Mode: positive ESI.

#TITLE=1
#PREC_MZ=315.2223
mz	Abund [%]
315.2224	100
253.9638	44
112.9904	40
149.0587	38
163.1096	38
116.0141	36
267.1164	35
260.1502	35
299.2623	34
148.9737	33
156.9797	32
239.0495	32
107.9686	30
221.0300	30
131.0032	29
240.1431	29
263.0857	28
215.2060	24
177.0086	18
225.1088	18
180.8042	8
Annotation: Tentative composition C14H32N2NaO4+. Another ion of the same compound would help confirm this. Some main peaks are unassigned, so the spectrum may be mixed. Elutes at 1.5 min.

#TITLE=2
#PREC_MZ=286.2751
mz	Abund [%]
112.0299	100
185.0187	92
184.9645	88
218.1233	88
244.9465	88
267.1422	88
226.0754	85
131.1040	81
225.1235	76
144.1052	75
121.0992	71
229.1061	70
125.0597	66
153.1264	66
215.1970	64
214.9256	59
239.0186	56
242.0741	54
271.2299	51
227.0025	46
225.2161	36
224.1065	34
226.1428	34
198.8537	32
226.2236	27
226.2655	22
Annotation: Tentative composition C17H36NO2+. Elutes at 1.0 min.

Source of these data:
Organism or sample type: Homo sapiens
MS platform: maXis
Extract: ethanol-water (1:1)
Clinical group: healthy
Method: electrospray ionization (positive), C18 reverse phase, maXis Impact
Material: skin swab
Dataset: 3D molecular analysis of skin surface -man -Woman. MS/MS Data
